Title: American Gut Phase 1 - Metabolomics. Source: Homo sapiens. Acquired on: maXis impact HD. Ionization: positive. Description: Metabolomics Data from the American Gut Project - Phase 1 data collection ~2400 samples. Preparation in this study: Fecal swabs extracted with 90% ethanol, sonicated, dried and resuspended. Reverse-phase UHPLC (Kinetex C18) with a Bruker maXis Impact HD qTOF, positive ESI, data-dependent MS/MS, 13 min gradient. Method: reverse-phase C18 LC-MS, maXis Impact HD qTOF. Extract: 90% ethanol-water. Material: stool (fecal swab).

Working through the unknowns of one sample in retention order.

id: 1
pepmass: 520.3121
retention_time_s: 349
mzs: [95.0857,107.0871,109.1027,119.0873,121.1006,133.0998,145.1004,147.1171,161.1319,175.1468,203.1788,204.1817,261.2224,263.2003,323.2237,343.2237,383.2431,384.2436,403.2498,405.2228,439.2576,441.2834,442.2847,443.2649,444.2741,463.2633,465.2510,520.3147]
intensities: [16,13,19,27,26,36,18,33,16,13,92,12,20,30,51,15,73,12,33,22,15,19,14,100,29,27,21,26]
annotation: ["C7H11+",null,null,null,"C9H13+",null,"C11H13+","C11H15+","C12H17+","C13H19+","C15H23+",null,"C18H29O+","C17H27O2+","C22H29NO+•",null,"C21H35O6+",null,null,null,"C23H37NO7+•","C24H41O7+",null,"C23H39O8+",null,null,null,"C25H46NO10+ precursor"]
Call: Composition C25H46NO10+; not identified further. This scan alone may not settle the call.

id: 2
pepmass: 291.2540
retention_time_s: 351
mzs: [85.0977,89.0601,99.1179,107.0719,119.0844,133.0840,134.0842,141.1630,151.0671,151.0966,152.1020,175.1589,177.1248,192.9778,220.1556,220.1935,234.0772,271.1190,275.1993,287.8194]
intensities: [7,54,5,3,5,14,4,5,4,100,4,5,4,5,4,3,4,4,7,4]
annotation: [null,null,null,null,"C9H11+",null,null,"C10H21+",null,"C6H15O4+",null,null,null,null,null,null,null,null,null,null]
Call: Likely formula C16H34O4 ([M+H]+, ion C16H35O4+). Class: Organooxygen compounds. This scan alone may not settle the call.
Ranked candidates for C16H34O4 [M+H]+: 2-[2-(2-decoxyethoxy)ethoxy]ethanol, CCCCCCCCCCOCCOCCOCCO (0.44); 2-[2-(2-decan-2-yloxyethoxy)ethoxy]ethanol, CCCCCCCCC(C)OCCOCCOCCO (0.13); 2-[2-(2-decan-3-yloxyethoxy)ethoxy]ethanol, CCCCCCCC(CC)OCCOCCOCCO (0.04); something else (0.39)

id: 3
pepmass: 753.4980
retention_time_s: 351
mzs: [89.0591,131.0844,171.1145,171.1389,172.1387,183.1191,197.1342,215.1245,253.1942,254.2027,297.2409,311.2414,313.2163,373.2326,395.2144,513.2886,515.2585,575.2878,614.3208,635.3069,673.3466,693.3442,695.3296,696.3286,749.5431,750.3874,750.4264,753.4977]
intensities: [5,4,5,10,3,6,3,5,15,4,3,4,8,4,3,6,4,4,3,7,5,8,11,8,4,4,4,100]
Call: Best ion formula, uncertain: C36H74NaO14+. This ion alone may not settle the call.

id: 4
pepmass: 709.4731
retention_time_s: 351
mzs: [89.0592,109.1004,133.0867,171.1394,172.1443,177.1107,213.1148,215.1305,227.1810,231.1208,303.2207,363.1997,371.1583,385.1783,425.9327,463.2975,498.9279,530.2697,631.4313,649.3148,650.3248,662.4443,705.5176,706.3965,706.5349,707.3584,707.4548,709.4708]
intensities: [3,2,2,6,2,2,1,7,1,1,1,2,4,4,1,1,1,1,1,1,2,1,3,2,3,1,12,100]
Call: Best ion formula, uncertain: C34H70NaO13+. This ion alone may not settle the call.

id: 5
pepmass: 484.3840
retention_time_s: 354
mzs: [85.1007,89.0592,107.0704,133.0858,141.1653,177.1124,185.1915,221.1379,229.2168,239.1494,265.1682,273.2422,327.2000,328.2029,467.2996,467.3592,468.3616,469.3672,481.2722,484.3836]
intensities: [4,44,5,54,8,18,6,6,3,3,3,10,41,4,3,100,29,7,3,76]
annotation: [null,"C4H9O2+","C4H11O3+",null,null,null,null,"C10H21O5+",null,null,null,null,"C14H31O8+",null,null,"C24H51O8+",null,null,null,"C24H54NO8+ precursor"]
Call: Tentatively CCCCCCCCCCOCCOCCOCCOCCOCCOCCOCCO or a related isomer (C24H50O8, [M+NH4]+). Class: Organooxygen compounds.
Ranked candidates for C24H50O8 [M+NH4]+: CCCCCCCCCCOCCOCCOCCOCCOCCOCCOCCO (0.58); CC(C)CCCCCCCOCCOCCOCCOCCOCCOCCOCCO (0.06); something else (0.36)

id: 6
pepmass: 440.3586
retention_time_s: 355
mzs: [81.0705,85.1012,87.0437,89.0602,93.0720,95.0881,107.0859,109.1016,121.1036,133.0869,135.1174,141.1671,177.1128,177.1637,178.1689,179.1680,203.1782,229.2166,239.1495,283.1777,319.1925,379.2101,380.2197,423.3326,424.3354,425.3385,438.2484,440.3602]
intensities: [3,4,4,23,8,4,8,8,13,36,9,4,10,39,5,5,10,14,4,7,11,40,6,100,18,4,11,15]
annotation: [null,null,null,"C4H9O2+",null,null,"C8H11+","C8H13+",null,null,"C10H15+",null,null,"C13H21+",null,null,"C15H23+","C14H29O2+",null,null,null,null,null,"C22H47O7+",null,null,null,"C22H50NO7+ precursor"]
Call: Tentatively CCCCCCCCCCOCCOCCOCCOCCOCCOCCO or a related isomer (C22H46O7, [M+NH4]+). Class: Organooxygen compounds.
Ranked candidates for C22H46O7 [M+NH4]+: CCCCCCCCCCOCCOCCOCCOCCOCCOCCO (0.58); CC(C)CCCCCCCOCCOCCOCCOCCOCCOCCO (0.05); CCCCCC(CCC)COCCOCCOCCOCCOCCOCCO (0.03); something else (0.34)

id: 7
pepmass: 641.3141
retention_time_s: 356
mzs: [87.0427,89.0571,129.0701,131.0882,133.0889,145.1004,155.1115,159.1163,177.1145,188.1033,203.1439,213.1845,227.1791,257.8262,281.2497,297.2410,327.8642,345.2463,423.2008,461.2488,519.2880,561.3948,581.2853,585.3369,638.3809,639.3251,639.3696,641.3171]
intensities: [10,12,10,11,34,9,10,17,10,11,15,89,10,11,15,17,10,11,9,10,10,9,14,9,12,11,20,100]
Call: Best ion formula, uncertain: C30H50NaO13+. This scan alone may not settle the call.

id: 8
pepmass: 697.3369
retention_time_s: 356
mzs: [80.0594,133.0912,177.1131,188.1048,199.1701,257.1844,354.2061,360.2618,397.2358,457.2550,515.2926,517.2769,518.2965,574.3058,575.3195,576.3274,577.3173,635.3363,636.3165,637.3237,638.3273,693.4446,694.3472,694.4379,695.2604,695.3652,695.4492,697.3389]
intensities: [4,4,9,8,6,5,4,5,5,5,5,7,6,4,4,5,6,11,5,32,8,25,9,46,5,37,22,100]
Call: Best ion formula, uncertain: C33H54NaO14+. This scan alone may not settle the call.

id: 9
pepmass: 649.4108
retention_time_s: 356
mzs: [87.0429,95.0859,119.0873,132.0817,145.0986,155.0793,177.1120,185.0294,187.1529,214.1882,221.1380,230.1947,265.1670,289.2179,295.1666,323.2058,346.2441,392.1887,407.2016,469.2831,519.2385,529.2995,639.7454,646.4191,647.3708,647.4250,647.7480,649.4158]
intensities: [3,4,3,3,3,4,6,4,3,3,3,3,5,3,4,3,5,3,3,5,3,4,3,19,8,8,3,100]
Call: Best ion formula, uncertain: C31H62NaO12+. This ion alone may not settle the call.

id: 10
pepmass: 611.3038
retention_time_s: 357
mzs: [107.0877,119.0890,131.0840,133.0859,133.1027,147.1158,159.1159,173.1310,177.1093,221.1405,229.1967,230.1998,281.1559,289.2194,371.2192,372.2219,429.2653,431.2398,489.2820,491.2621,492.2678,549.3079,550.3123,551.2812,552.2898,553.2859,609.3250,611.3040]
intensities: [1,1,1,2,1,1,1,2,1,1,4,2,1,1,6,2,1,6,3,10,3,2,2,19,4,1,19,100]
annotation: [null,null,null,null,null,"C11H15+","C12H15+",null,null,null,null,null,null,null,"C21H32NaO4+",null,"C26H37O5+","C23H36NaO6+",null,null,null,null,null,"C27H44NaO10+",null,null,null,"C29H48NaO12+ precursor"]
Call: Best ion formula, uncertain: C29H48NaO12+. This scan alone may not settle the call.

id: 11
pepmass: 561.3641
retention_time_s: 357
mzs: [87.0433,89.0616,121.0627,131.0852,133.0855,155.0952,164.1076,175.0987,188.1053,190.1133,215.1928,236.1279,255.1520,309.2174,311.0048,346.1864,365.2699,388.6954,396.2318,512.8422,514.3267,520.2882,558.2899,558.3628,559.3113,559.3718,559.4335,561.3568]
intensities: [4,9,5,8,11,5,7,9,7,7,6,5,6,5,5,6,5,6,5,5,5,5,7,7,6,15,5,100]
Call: Best ion formula, uncertain: C27H54NaO10+. This ion alone may not settle the call.

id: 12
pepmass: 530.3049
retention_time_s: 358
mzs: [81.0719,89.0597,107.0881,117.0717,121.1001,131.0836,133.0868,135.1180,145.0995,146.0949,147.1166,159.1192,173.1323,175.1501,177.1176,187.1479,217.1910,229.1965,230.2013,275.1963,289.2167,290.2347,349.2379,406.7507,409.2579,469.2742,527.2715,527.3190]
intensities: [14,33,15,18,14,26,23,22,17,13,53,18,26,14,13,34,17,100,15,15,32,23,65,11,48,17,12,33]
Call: Low-mass fragments fit 173.1323 C13H17+, 147.1166 C11H15+, 121.1001 C9H13+, 89.0597 C4H9O2+.

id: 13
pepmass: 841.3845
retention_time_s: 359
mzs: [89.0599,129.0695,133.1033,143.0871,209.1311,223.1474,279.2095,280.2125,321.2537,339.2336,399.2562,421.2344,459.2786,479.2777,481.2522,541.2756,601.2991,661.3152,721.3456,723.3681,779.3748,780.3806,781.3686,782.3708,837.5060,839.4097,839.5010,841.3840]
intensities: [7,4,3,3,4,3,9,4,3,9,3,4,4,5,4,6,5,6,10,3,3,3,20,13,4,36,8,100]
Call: Best ion formula, uncertain: C39H62NaO18+. This ion alone may not settle the call.

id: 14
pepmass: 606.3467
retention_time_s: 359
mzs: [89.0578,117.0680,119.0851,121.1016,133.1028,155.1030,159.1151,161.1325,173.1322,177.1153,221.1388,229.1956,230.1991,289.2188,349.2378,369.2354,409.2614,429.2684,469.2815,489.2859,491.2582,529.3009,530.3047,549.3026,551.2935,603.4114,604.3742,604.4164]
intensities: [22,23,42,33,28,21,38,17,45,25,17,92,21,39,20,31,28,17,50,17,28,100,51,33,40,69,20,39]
annotation: [null,null,"C9H11+","C9H13+",null,null,null,"C12H17+","C13H17+",null,"C10H21O5+","C17H25+",null,null,"C21H33O4+",null,"C26H35NO3+•","C19H41O10+",null,"C28H41O7+",null,"C27H45O10+","C27H46O10+•",null,"C25H45NO12+•",null,null,null]
Call: Best ion formula, uncertain: C29H52NO12+. This scan alone may not settle the call.

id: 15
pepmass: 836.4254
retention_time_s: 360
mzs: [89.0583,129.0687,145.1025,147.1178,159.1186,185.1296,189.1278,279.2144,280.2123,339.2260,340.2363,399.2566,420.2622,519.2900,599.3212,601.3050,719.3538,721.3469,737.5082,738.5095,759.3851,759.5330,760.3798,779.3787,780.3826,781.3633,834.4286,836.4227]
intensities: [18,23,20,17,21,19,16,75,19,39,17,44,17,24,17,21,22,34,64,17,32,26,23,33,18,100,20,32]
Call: Best ion formula, uncertain: C39H66NO18+. This scan alone may not settle the call.
